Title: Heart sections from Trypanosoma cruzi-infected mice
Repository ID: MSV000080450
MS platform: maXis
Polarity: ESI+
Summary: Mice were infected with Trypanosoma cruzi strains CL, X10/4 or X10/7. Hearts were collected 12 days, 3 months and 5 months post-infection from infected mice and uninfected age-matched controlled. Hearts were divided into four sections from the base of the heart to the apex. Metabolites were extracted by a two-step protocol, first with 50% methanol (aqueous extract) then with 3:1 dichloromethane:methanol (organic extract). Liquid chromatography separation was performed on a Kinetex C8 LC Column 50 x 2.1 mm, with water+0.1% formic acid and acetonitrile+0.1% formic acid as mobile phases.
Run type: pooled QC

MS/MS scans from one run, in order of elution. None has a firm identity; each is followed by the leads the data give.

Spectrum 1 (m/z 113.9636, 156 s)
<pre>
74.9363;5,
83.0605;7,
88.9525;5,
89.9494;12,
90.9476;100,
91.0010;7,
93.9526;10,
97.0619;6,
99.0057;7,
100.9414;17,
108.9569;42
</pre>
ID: Likely inorganic or metal-containing ion.

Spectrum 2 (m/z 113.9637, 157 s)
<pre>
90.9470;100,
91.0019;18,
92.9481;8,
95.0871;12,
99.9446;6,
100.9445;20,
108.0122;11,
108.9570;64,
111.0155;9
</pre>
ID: Likely inorganic or metal-containing ion.

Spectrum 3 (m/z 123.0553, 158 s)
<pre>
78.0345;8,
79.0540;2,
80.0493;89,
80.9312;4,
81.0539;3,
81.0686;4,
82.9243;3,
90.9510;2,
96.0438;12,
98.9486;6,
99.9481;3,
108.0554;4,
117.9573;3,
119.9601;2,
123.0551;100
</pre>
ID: Tentatively Nicotinamide, NC(=O)c1cccnc1 (C6H6N2O, [M+H]+). This spectrum alone may not be enough to confirm it.
Possible structures for C6H6N2O [M+H]+ (probability): Nicotinamide, NC(=O)c1cccnc1 0.63 | none of these 0.37
Peaks: 78.0345: C5H4N+ (loss of CH3NO) | 80.0493: C5H6N+ (loss of HNCO) | 96.0438: C5H6NO+ (loss of HCN) | 123.0551: C6H7N2O+ (precursor)

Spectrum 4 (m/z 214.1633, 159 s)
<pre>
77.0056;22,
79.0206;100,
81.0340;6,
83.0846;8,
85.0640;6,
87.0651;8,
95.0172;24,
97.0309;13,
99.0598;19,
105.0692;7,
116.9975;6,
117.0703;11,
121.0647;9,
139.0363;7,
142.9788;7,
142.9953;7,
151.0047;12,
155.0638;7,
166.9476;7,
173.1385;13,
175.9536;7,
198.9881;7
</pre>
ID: No annotation.

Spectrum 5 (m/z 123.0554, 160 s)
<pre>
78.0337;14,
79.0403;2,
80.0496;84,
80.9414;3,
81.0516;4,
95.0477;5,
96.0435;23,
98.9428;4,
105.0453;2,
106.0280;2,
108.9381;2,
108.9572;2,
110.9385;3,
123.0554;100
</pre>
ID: Tentatively Nicotinamide, NC(=O)c1cccnc1 (C6H6N2O, [M+H]+). This spectrum alone may not be enough to confirm it.
Possible structures for C6H6N2O [M+H]+ (probability): Nicotinamide, NC(=O)c1cccnc1 0.62 | none of these 0.38
Peaks: 78.0337: C5H4N+ (loss of CH3NO) | 80.0496: C5H6N+ (loss of HNCO) | 96.0435: C5H6NO+ (loss of HCN) | 123.0554: C6H7N2O+ (precursor)

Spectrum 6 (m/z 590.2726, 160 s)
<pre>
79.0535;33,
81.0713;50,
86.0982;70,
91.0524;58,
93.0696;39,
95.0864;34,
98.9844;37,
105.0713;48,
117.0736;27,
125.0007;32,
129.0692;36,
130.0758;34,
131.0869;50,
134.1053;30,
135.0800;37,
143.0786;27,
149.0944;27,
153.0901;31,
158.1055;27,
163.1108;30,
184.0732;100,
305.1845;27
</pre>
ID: Low-mass fragments fit 129.0692 C10H9+, 93.0696 C7H9+, 79.0535 C6H7+.

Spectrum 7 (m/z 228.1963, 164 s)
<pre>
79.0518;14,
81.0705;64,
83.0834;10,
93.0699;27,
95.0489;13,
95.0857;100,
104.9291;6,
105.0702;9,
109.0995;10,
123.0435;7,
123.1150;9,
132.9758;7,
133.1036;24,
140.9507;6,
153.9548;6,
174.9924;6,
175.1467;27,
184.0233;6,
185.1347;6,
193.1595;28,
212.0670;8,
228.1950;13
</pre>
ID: Composition C13H26NO2+; not identified further. This scan alone may not settle the call.
Peaks: 81.0705: C6H9+ (loss of C7H17NO2) | 93.0699: C7H9+ (loss of C6H17NO2) | 95.0489: C6H7O+ (loss of C7H19NO) | 95.0857: C7H11+ (loss of C6H15NO2) | 105.0702: C8H9+ (loss of C5H17NO2) | 193.1595: C13H21O+ (loss of H2O + NH3) | 228.1950: C13H26NO2+ (precursor)

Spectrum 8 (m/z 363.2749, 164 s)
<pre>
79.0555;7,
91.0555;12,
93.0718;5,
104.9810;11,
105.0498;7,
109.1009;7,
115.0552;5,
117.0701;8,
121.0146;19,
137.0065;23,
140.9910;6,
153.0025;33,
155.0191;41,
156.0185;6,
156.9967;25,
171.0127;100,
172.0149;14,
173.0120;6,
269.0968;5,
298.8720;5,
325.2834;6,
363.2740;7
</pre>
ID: Low-mass fragments fit 117.0701 C9H9+, 109.1009 C8H13+.

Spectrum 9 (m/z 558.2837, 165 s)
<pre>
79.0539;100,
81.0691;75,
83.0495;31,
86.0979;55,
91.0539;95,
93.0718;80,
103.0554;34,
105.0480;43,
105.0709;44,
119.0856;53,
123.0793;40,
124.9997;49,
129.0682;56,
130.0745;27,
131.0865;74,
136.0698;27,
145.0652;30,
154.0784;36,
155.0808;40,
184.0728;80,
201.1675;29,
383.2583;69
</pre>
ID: Low-mass fragments fit 119.0856 C9H11+, 91.0539 C7H7+, 83.0495 C5H7O+, 79.0539 C6H7+. Often a marker: 91.0539 (benzyl or tropylium); isomers are possible.

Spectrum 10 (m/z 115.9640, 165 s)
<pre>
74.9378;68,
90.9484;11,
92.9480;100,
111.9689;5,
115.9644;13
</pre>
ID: Likely inorganic or metal-containing ion.

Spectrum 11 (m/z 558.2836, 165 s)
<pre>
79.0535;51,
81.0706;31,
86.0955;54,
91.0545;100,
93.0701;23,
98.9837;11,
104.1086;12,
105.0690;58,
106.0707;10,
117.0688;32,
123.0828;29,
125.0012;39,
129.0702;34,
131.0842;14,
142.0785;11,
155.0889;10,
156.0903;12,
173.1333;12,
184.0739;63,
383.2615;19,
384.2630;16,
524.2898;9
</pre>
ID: Low-mass fragments fit 173.1333 C13H17+, 129.0702 C10H9+, 93.0701 C7H9+, 91.0545 C7H7+, 81.0706 C6H9+, 79.0535 C6H7+. Often a marker: 91.0545 (benzyl or tropylium); isomers are possible.

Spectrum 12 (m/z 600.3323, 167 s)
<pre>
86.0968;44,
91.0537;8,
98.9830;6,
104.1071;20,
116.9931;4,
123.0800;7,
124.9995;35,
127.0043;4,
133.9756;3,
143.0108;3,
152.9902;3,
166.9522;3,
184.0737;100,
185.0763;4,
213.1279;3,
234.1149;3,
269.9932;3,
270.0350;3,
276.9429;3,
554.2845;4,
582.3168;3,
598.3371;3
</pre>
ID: Low-mass fragments fit 104.1071 C5H14NO+, 91.0537 C7H7+, 86.0968 C5H12N+. Often a marker: 104.1071 (choline); isomers are possible.

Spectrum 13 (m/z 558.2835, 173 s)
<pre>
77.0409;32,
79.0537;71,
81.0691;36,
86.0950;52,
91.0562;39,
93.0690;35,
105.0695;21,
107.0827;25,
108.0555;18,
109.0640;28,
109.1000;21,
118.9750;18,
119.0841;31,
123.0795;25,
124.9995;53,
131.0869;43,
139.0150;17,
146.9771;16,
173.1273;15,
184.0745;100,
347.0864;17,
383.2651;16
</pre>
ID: Low-mass fragments fit 108.0555 C5H6N3+, 105.0695 C8H9+, 79.0537 C6H7+.

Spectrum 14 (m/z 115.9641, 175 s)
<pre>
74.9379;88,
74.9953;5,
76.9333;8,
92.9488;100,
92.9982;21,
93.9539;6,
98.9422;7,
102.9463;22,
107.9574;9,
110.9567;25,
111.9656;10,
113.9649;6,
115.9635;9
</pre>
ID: Likely inorganic or metal-containing ion.

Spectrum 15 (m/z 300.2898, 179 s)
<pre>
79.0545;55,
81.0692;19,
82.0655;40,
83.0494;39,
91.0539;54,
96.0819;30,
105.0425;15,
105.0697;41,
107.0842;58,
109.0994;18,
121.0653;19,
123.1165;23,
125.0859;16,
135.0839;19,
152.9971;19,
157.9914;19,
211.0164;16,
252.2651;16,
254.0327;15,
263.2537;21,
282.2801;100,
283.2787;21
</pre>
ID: Composition C18H38NO2+; not identified further.

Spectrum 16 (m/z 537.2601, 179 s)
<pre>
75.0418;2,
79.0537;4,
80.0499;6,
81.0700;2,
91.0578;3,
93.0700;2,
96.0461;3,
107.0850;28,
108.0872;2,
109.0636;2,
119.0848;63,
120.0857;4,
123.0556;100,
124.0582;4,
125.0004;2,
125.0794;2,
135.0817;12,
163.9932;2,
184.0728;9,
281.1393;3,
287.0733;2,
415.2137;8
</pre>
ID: Low-mass fragments fit 123.0556 C6H7N2O+, 107.0850 C8H11+, 80.0499 C5H6N+.

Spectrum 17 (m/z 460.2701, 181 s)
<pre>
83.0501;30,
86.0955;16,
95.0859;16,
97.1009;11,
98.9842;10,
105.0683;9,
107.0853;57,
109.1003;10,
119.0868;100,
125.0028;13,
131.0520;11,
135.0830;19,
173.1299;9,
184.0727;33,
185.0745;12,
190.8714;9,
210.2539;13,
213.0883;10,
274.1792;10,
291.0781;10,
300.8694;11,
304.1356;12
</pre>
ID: Low-mass fragments fit 107.0853 C8H11+, 97.1009 C7H13+, 95.0859 C7H11+.

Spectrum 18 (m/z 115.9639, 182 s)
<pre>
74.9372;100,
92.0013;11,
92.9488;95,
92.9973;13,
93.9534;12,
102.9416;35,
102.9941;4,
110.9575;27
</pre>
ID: Likely inorganic or metal-containing ion.

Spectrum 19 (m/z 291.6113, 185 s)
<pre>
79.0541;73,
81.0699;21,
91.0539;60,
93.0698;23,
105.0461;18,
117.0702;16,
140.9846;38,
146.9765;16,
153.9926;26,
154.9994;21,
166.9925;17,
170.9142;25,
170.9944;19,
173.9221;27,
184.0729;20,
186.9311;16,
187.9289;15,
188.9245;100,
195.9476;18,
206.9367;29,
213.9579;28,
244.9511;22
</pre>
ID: Low-mass fragments fit 91.0539 C7H7+, 81.0699 C6H9+, 79.0541 C6H7+. Often a marker: 91.0539 (benzyl or tropylium); isomers are possible.

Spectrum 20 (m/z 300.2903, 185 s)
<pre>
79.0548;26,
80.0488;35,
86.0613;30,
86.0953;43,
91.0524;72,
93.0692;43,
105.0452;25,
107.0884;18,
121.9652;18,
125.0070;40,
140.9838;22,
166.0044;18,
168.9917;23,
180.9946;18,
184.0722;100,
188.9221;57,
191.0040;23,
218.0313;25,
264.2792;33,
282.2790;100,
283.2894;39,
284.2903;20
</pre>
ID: Losses from the precursor: H2O to 282.2790. Low-mass fragments fit 93.0692 C7H9+, 80.0488 C5H6N+, 79.0548 C6H7+.

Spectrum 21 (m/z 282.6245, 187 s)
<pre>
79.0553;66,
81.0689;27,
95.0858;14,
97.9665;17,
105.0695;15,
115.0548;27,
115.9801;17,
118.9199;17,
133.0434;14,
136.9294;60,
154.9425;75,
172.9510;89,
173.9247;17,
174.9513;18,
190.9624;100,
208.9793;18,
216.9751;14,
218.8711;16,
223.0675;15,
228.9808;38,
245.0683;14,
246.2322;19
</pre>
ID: No confident match or formula.

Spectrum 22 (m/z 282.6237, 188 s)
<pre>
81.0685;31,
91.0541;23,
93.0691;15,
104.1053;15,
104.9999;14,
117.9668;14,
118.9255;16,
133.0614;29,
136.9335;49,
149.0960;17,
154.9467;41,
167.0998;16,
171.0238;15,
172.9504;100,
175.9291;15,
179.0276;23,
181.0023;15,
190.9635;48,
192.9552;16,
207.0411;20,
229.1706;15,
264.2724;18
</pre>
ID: Not annotated.
